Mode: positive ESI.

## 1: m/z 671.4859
55.0549	1	C4H7+
57.0341	1	C3H5O+
67.0548	1	C5H7+
69.0705	1	C5H9+
81.0703	1	C6H9+
83.0858	1	C6H11+
95.0858	1	C7H11+
109.1013	1	C8H13+
214.2017	5
214.2280	2
300.9846	1
335.2192	6	C18H32NaO4+
337.2729	1	C19H38NaO3+
391.2438	1
671.4852	100	C39H68NaO7+ (precursor)
Annotation: Tentative composition C39H68NaO7+. RT 669 s. CE 40.

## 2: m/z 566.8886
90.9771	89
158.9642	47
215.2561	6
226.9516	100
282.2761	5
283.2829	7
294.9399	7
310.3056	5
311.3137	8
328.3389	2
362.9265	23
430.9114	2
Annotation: Likely inorganic or metal-containing ion. RT 669 s. CE 40.

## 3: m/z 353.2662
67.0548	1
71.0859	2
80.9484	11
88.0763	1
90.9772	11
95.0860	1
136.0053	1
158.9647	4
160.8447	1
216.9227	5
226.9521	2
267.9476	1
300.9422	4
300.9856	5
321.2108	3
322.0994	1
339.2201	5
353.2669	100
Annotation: Tentative composition C19H38NaO4+. A better scan would help confirm this. RT 669 s. CE 40.

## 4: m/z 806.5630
67.0550	23	C5H7+
69.0706	13	C5H9+
71.0735	10
79.0548	9	C6H7+
81.0705	29	C6H9+
83.0860	10	C6H11+
86.0970	71	C5H12N+
93.0704	10	C7H9+
95.0861	21	C7H11+
107.0859	8	C8H11+
125.0002	10
146.9819	100	C2H5NaO4P+
184.0740	40
300.9640	38
601.5219	9	C39H69O4+
623.4998	53
713.6669	9
747.4916	55
Annotation: Likely formula C44H82NO8P ([M+Na]+, ion C44H82NNaO8P+). RT 669 s. CE 40.

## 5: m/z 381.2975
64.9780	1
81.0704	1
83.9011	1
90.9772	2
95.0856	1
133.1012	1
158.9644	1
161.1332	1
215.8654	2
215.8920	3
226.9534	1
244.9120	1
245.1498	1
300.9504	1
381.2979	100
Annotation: Fragments with one fitting formula: 161.1332 C12H17+, 133.1012 C10H13+, 95.0856 C7H11+, 81.0704 C6H9+. No confident formula. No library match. RT 669 s. CE 40.

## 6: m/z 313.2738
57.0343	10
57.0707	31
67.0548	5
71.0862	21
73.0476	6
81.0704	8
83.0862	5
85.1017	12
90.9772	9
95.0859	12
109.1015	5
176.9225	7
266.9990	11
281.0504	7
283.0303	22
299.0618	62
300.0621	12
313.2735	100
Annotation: Fragments with one fitting formula: 109.1015 C8H13+, 95.0859 C7H11+, 85.1017 C6H13+, 83.0862 C6H11+, 81.0704 C6H9+, 71.0862 C5H11+, 67.0548 C5H7+, 57.0707 C4H9+, 57.0343 C3H5O+. No confident formula. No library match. RT 669 s. CE 40.

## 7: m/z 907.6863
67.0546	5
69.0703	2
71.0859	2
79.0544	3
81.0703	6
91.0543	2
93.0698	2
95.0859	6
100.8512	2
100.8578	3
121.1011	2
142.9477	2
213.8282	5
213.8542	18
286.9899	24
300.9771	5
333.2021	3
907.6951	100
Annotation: Fragments with one fitting formula: 121.1011 C9H13+, 95.0859 C7H11+, 93.0698 C7H9+, 91.0543 C7H7+, 81.0703 C6H9+, 79.0544 C6H7+, 71.0859 C5H11+, 69.0703 C5H9+, 67.0546 C5H7+. No confident formula. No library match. RT 670 s. CE 40.

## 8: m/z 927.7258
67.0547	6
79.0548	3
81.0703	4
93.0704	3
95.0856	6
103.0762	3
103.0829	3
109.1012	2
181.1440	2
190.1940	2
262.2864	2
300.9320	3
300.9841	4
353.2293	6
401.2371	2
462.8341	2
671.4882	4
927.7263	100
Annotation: Tentative composition C55H100NaO9+. A better scan would help confirm this. RT 670 s. CE 40.

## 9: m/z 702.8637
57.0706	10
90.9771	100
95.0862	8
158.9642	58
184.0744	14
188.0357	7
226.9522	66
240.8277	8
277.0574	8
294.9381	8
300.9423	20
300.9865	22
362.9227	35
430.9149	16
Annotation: Fragments with one fitting formula: 95.0862 C7H11+, 57.0706 C4H9+. No confident formula. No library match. The spectrum may be mixed. RT 670 s. CE 40.

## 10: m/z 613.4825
55.0550	8	C4H7+
67.0550	20	C5H7+
69.0705	6	C5H9+
79.0549	12	C6H7+
81.0704	23	C6H9+
91.0548	10	C7H7+
93.0703	12	C7H9+
95.0862	18	C7H11+
105.0699	6	C8H9+
107.0859	10	C8H11+
109.1013	8	C8H13+
119.0855	8	C9H11+
121.1015	10	C9H13+
131.0861	6	C10H11+
133.1017	6	C10H13+
277.2163	10	C18H29O2+
300.9713	16
613.4875	100	C39H65O5+ (precursor)
Annotation: Tentative composition C39H65O5+. RT 670 s. CE 40.

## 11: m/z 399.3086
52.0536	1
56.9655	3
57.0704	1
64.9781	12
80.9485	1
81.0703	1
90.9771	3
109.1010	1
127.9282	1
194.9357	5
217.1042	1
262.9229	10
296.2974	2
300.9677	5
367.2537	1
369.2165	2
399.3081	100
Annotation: Fragments with one fitting formula: 109.1010 C8H13+, 81.0703 C6H9+, 57.0704 C4H9+. No confident formula. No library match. RT 670 s. CE 40.

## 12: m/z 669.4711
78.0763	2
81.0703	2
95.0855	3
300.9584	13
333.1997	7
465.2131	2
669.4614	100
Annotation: Fragments with one fitting formula: 95.0855 C7H11+, 81.0703 C6H9+. No confident formula. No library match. RT 670 s. CE 40.

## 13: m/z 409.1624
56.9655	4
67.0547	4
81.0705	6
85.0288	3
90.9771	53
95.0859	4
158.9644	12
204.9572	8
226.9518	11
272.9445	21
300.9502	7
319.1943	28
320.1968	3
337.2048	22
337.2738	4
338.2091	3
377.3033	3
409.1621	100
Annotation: Fragments with one fitting formula: 95.0859 C7H11+, 85.0288 C4H5O2+, 81.0705 C6H9+, 67.0547 C5H7+. No confident formula. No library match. The spectrum may be mixed. RT 670 s. CE 40.

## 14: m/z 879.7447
67.0549	10	C5H7+
69.0705	6	C5H9+
79.0546	5	C6H7+
81.0704	10	C6H9+
83.0860	3	C6H11+
91.0546	4	C7H7+
93.0702	7	C7H9+
95.0858	13	C7H11+
105.0702	5	C8H9+
107.0860	3	C8H11+
109.1016	3	C8H13+
121.1013	3	C9H13+
286.9893	4
300.9436	4
300.9870	4
597.4892	5
599.5046	3
879.7326	100
Annotation: Likely formula C55H100O6 ([M+Na]+, ion C55H100NaO6+). RT 670 s. CE 40.

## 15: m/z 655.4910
67.0548	1	C5H7+
69.0704	1	C5H9+
81.0703	1	C6H9+
83.0863	1	C6H11+
95.0859	1	C7H11+
109.1018	1	C8H13+
123.1172	1	C9H15+
135.0945	1
185.1423	1
300.9578	5
319.2250	4	C18H32NaO3+
375.2495	1
449.8950	1
487.5875	1
655.4907	100	C39H68NaO6+ (precursor)
Annotation: Tentative composition C39H68NaO6+. RT 671 s. CE 40.

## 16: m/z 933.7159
67.0549	6	C5H7+
69.0704	1	C5H9+
79.0548	2	C6H7+
81.0704	6	C6H9+
83.0860	1	C6H11+
91.0545	2	C7H7+
93.0703	2	C7H9+
95.0861	5	C7H11+
105.0699	1	C8H9+
107.0855	2	C8H11+
109.1013	1	C8H13+
213.8228	8
300.9482	2
300.9892	1
335.2201	5	C18H32NaO4+
653.4769	5
845.6285	1	C52H86NaO7+ loss of C5H12O
933.7142	100	C57H98NaO8+ (precursor)
Annotation: Tentative composition C57H98NaO8+. RT 671 s. CE 40.

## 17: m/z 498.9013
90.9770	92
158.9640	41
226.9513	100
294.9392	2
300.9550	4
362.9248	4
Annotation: Probably not a sample metabolite as such: salt cluster ion, C7H3O10F6Na6+. RT 671 s. CE 40.

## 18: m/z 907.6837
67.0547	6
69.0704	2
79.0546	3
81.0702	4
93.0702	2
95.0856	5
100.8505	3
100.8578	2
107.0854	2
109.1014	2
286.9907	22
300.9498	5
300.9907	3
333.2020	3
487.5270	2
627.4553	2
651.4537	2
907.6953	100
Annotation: Fragments with one fitting formula: 109.1014 C8H13+, 107.0854 C8H11+, 95.0856 C7H11+, 93.0702 C7H9+, 81.0702 C6H9+, 79.0546 C6H7+, 69.0704 C5H9+, 67.0547 C5H7+. No confident formula. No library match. RT 671 s. CE 40.

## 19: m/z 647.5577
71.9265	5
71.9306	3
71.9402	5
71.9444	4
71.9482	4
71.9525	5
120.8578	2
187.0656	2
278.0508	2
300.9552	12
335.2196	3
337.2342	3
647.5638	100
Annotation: Likely inorganic or metal-containing ion. The spectrum may be mixed. RT 671 s. CE 40.

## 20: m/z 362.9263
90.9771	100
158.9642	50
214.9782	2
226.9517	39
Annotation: Likely inorganic or metal-containing ion. RT 671 s. CE 40.

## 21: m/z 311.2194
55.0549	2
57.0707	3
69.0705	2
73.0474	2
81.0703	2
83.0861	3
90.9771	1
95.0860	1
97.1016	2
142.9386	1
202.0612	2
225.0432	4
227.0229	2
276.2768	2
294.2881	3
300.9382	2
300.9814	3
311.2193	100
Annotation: Fragments with one fitting formula: 97.1016 C7H13+, 95.0860 C7H11+, 83.0861 C6H11+, 81.0703 C6H9+, 69.0705 C5H9+, 57.0707 C4H9+, 55.0549 C4H7+. No confident formula. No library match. RT 671 s. CE 40.

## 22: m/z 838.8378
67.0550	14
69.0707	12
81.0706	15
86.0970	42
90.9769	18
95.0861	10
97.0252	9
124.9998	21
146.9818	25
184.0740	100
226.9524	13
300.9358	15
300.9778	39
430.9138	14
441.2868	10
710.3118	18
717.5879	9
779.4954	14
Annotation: Fragments with one fitting formula: 95.0861 C7H11+, 86.0970 C5H12N+, 81.0706 C6H9+, 69.0707 C5H9+, 67.0550 C5H7+. No confident formula. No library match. The spectrum may be mixed. RT 671 s. CE 40.

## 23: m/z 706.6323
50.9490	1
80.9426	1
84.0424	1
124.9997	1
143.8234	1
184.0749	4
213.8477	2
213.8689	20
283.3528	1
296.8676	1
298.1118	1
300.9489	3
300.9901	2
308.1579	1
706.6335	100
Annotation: Ion formula C42H85NNaO5+; adduct and structure open. Another ion of the same compound would help confirm this. RT 672 s. CE 40.

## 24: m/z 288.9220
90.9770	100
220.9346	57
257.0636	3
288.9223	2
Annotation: Likely inorganic or metal-containing ion. RT 672 s. CE 40.

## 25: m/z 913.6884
67.0549	75	C5H7+
69.0706	25	C5H9+
79.0549	36	C6H7+
81.0707	65	C6H9+
83.0862	16	C6H11+
91.0546	15	C7H7+
93.0703	35	C7H9+
95.0860	51	C7H11+
105.0697	15	C8H9+
107.0855	20	C8H11+
109.1015	25	C8H13+
121.1014	16	C9H13+
300.9685	100
317.2098	40	C18H30NaO3+
337.2350	35	C18H34NaO4+
633.4551	19	C41H61O5+
710.2358	20
710.3811	20
Annotation: Tentative composition C57H94NaO7+. RT 672 s. CE 40.

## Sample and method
Source: Triticum aestivum
MS platform: Thermo Q Exactive HF-X Orbitrap
This injection: material: grain; strain: Zhoumai 22; method: positive polarity, C18; extract: 80% methanol; sample source: wheat grains; chromatography: Reversed phase; Thermo Hypersil GOLD C18 (100 x 2.1mm, 1.9um)
Title: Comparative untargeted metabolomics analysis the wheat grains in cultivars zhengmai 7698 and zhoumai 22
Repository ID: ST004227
